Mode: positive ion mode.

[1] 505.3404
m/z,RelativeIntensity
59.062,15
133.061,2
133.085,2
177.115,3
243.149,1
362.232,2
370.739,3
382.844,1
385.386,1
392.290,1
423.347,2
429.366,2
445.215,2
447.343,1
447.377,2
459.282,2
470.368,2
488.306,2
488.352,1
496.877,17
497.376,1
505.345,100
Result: No formula scored well. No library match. Retention 223 s.

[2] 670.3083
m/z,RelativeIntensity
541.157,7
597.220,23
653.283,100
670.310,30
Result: No formula scored well. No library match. Retention 224 s.

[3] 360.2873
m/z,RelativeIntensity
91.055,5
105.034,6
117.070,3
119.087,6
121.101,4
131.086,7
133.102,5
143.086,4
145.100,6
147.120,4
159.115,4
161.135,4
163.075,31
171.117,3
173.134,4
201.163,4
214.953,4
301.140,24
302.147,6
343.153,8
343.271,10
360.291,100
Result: Small ions: 143.086 C11H11+, 133.102 C10H13+, 121.101 C9H13+, 117.070 C9H9+, 91.055 C7H7+. No formula scored well. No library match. Retention 228 s.

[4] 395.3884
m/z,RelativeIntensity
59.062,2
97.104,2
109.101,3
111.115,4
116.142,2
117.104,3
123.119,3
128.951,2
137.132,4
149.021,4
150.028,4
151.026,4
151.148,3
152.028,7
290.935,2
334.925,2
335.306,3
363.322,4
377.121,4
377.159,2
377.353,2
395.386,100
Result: Best ion formula, uncertain: C26H51O2+. This scan alone may not settle the call. Retention 229 s.

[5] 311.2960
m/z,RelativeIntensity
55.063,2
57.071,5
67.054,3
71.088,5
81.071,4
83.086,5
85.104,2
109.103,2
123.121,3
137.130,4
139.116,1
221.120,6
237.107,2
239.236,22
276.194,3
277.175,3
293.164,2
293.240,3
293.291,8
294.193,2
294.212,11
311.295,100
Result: Best ion formula, uncertain: C20H39O2+. Retention 237 s.

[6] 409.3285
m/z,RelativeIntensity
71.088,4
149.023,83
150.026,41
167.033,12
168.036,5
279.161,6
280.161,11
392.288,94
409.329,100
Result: Best ion formula, uncertain: C23H46NaO4+. Another ion of the same compound would help confirm this. Retention 246 s.

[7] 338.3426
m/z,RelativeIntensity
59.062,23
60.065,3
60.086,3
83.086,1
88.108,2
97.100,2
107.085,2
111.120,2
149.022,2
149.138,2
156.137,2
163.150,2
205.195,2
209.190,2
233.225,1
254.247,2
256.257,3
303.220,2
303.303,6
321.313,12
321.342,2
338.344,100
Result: Precursor loses H2O + NH3 to 303.303. Small ions: 107.085 C8H11+, 83.086 C6H11+. No formula scored well. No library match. Retention 247 s.

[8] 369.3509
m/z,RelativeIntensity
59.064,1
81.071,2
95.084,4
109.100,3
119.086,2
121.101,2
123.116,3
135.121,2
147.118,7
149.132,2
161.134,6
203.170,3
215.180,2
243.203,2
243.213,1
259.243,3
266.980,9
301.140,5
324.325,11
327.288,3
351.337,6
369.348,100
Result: Small ions: 149.132 C11H17+, 121.101 C9H13+, 119.086 C9H11+, 81.071 C6H9+. No formula scored well. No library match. Retention 248 s.

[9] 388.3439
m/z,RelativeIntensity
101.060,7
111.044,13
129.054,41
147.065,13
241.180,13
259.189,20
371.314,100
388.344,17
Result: Likely Di(2-ethylhexyl) adipate, CCCCC(CC)COC(=O)CCCCC(=O)OCC(CC)CCCC (C22H42O4, [M+NH4]+). Class: Fatty Acyls. (p = 0.85). Retention 253 s.
Peak assignments: 388.344: C22H46NO4+ (precursor); 371.314: C22H43O4+ (NH3 lost); 259.189: C14H27O4+; 147.065: C6H11O4+; 129.054: C6H9O3+; 111.044: C6H7O2+; 101.060: C5H9O2+
Candidates for C22H42O4 [M+NH4]+, with the chance of each: 0.85 Di(2-ethylhexyl) adipate, CCCCC(CC)COC(=O)CCCCC(=O)OCC(CC)CCCC; 0.07 Dioctyl adipate, CCCCCCCCOC(=O)CCCCC(=O)OCCCCCCCC; 0.08 none of these

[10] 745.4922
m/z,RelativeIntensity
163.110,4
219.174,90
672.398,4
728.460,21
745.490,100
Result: Tentatively CC(C)(C)c1cc(Cn2c(=O)n(Cc3cc(C(C)(C)C)c(O)c(C(C)(C)C)c3)c(=O)n(Cc3cc(C(C)(C)C)c(O)c(C(C)(C)C)c3)c2=O)ccc1O (C44H61N3O6, [M+NH4]+). (p = 0.67). Retention 254 s.
Peak assignments: 745.490: C44H65N4O6+ (precursor); 728.460: C44H62N3O6+ (NH3 lost); 672.398: C40H54N3O6+ (C4H11N lost); 219.174: C15H23O+
Candidates for C44H61N3O6 [M+NH4]+, with the chance of each: 0.67 CC(C)(C)c1cc(Cn2c(=O)n(Cc3cc(C(C)(C)C)c(O)c(C(C)(C)C)c3)c(=O)n(Cc3cc(C(C)(C)C)c(O)c(C(C)(C)C)c3)c2=O)ccc1O; 0.33 none of these

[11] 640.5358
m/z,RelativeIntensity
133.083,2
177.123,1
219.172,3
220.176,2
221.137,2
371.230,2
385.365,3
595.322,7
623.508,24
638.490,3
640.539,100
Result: [M+NH4]+ of C34H70O9; a weak lead is CCCCCCCCCCCCCCCCCCOCCOCCOCCOCCOCCOCCOCCOCCO or something close to it. (p = 0.50). Retention 259 s.
Peak assignments: 640.539: C34H74NO9+ (precursor); 623.508: C34H71O9+ (NH3 lost)
Candidates for C34H70O9 [M+NH4]+, with the chance of each: 0.40 CCCCCCCCCCCCCCCCCCOCCOCCOCCOCCOCCOCCOCCOCCO; 0.60 none of these

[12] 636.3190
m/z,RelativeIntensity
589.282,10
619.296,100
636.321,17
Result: Candidate ion formulas, none certain: C38H46F3NO2P+ (84% of fragment height); C33H50NO9S+ (77% of fragment height); C36H47ClN3O5+ (77% of fragment height). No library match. Retention 262 s.

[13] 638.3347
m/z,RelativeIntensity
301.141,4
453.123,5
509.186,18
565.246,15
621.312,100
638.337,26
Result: Best ion formula, uncertain: C33H54NO7P2+. (p = 0.59). Retention 272 s.
Peak assignments: 638.337: C33H54NO7P2+ (precursor); 621.312: C33H51O7P2+ (NH3 lost); 565.246: C29H43O7P2+ (C4H11N lost); 509.186: C25H35O7P2+; 453.123: C21H27O7P2+
Candidates for C33H50O7P2 [M+NH4]+, with the chance of each: 0.39 CC(C)(C)c1ccc(OP2OCC3(CO2)COP(=O)(Oc2ccc(C(C)(C)C)cc2C(C)(C)C)OC3)c(C(C)(C)C)c1; 0.61 none of these

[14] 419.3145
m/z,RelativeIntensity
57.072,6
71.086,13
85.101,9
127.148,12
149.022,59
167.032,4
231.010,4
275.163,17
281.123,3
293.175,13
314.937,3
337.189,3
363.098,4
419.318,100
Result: [M+H]+ of C26H42O4; probably Diisononyl phthalate, CC(C)CCCCCCOC(=O)c1ccccc1C(=O)OCCCCCCC(C)C or a near isomer. Class: Benzene and substituted derivatives. (p = 0.74). Retention 273 s.
Peak assignments: 419.318: C26H43O4+ (precursor); 293.175: C17H25O4+; 275.163: C17H23O3+; 149.022: C8H5O3+; 127.148: C9H19+; 85.101: C6H13+; 71.086: C5H11+
Candidates for C26H42O4 [M+H]+, with the chance of each: 0.74 Diisononyl phthalate, CC(C)CCCCCCOC(=O)c1ccccc1C(=O)OCCCCCCC(C)C; 0.08 Bis(3,5,5-trimethylhexyl) phthalate, CC(CCOC(=O)c1ccccc1C(=O)OCCC(C)CC(C)(C)C)CC(C)(C)C; 0.18 none of these

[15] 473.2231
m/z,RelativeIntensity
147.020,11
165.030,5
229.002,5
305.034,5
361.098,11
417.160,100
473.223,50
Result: Precursor loses C4H8 to 417.160. Candidate ion formulas, none certain: C23H39O6P2+ (97% of fragment height). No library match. Retention 274 s.

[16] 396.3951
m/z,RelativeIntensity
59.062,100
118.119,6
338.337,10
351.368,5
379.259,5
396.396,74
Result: Best ion formula, uncertain: C24H50N3O+. Another ion of the same compound would help confirm this. Some main peaks are unassigned, so the spectrum may be mixed. Retention 275 s.

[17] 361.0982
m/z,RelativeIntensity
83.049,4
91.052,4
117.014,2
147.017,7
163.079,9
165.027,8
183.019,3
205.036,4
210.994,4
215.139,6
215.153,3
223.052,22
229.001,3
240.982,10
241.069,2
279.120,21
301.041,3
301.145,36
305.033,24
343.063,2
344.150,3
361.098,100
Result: Best ion formula, uncertain: C22H18O3P+. Possibly formed in the source. Retention 278 s.

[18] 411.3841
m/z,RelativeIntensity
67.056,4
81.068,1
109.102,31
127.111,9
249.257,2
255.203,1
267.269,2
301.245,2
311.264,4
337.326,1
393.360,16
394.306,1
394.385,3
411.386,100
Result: Ion formula C26H51O3+; adduct and structure open. This scan alone may not settle the call. Retention 278 s.

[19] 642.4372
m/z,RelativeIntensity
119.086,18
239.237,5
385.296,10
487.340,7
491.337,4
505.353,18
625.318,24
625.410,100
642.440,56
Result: Precursor loses NH3 to 625.410. Candidate ion formulas, none certain: C38H60NO7+ (65% of fragment height). Under C38H60NO7+: assigned ions: 625.410 C38H57O7+, 505.353 C30H49O6+, 491.337 C29H47O6+, 487.340 C30H47O5+, 385.296 C22H41O5+, 239.237 C16H31O+, 119.086 C9H11+. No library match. Retention 279 s.

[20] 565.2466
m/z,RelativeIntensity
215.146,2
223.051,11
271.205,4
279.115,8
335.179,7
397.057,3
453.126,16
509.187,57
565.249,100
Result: Best ion formula, uncertain: C29H43O7P2+. (p = 0.58). Retention 281 s.
Peak assignments: 565.249: C29H43O7P2+ (precursor); 509.187: C25H35O7P2+ (C4H8 lost); 271.205: C19H27O+; 223.051: C11H12O3P+

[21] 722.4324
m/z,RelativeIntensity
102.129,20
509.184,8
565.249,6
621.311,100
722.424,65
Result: Candidate ion formulas, none certain: C35H64NO14+ (96% of fragment height). Under C35H64NO14+: main product ions: 621.311 C29H49O14+, 565.249 C25H41O14+, 509.184 C21H33O14+. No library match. Retention 285 s.

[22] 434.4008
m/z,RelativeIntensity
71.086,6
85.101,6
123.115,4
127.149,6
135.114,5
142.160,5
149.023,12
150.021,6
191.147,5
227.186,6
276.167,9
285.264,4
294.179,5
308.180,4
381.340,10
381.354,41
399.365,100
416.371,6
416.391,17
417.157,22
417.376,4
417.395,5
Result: Best ion formula, uncertain: C28H52NO2+. Retention 301 s.

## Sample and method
Sample origin: Mus musculus
Time: 16 weeks of age
Material: sciatic nerve
Treatment: high-fat diet plus streptozotocin
Strain: C57BL/6
Study: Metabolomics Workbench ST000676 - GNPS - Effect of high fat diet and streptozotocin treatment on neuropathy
